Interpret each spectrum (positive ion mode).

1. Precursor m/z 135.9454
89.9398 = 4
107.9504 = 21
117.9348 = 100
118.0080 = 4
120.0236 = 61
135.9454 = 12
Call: Reads as inorganic or metal-containing ion. Observed at 548 s.

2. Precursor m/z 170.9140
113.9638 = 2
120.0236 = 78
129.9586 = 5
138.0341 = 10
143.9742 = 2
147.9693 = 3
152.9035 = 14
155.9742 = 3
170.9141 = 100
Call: Reads as inorganic or metal-containing ion. This scan alone may not settle the call. Observed at 580 s.

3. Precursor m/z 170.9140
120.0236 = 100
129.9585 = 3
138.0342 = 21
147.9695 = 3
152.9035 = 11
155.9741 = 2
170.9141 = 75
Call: Reads as inorganic or metal-containing ion. This scan alone may not settle the call. Observed at 545 s.

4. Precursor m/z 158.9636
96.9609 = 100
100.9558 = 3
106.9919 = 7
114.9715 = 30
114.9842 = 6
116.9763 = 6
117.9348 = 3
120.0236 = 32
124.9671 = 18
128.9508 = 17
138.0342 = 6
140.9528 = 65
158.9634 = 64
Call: Reads as inorganic or metal-containing ion. Observed at 569 s.

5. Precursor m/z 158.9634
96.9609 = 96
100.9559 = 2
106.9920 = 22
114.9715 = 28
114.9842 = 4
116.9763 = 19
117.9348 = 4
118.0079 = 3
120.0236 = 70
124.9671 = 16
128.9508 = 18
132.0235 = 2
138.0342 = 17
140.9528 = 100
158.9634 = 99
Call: Reads as inorganic or metal-containing ion. Observed at 535 s.

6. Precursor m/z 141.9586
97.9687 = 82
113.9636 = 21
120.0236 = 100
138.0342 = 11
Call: Precursor loses CO to 113.9636, CO2 to 97.9687. Observed at 556 s.

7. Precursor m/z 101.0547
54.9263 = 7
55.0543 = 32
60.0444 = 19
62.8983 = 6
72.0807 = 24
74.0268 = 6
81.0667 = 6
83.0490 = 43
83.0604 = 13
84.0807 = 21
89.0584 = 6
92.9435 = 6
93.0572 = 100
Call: Unknown. Observed at 531 s.

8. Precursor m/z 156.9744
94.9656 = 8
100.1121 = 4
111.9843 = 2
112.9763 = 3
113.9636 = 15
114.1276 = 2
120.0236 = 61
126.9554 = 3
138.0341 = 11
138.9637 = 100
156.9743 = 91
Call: Reads as inorganic or metal-containing ion. This scan alone may not settle the call. Observed at 571 s.

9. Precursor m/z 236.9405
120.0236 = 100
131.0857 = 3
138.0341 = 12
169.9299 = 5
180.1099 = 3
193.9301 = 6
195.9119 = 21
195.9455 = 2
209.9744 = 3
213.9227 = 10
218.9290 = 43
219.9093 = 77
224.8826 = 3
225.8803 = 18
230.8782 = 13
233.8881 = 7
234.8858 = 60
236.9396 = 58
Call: Reads as inorganic or metal-containing ion. Observed at 582 s.

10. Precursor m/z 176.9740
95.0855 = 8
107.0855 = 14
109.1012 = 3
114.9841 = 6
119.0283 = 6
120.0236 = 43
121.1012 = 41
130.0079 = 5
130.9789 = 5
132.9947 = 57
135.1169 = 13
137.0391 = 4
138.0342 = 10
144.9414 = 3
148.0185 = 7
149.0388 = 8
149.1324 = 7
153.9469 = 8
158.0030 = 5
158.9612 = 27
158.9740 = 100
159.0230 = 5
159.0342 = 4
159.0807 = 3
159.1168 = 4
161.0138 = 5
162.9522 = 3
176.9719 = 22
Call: Unknown. Observed at 547 s.

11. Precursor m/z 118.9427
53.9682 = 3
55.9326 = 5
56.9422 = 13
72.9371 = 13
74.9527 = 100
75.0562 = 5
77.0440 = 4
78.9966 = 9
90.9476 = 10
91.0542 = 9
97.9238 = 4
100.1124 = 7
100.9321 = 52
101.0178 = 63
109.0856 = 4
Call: Reads as inorganic or metal-containing ion. Observed at 524 s.

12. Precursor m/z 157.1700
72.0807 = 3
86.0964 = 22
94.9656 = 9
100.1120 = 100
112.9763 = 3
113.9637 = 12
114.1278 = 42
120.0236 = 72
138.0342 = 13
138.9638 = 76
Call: Tentative composition C9H21N2+. This spectrum alone may not be enough to confirm it. Observed at 555 s.

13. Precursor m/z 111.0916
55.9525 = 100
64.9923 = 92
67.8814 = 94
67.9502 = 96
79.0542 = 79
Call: Tentative composition C6H11N2+. Much of the strong signal is not assigned to this ion. Observed at 528 s.

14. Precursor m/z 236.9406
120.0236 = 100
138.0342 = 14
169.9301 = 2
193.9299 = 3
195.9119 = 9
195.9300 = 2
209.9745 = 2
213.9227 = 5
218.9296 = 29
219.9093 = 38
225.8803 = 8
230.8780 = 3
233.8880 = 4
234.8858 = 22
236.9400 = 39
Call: Reads as inorganic or metal-containing ion. Observed at 543 s.

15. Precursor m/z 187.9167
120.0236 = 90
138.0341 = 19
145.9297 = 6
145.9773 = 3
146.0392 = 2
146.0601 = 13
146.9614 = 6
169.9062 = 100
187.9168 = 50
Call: Reads as inorganic or metal-containing ion. Observed at 562 s.

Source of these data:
Source given for the study: environmental samples
Instrument: LTQ Orbitrap Velos Pro
Setting: Alex Branch stream
Health: hydraulic fracturing impacted
Microcosm type: biotic
Material: stream water
Treatment: DBNPA biocide
Time: day 0
Dataset: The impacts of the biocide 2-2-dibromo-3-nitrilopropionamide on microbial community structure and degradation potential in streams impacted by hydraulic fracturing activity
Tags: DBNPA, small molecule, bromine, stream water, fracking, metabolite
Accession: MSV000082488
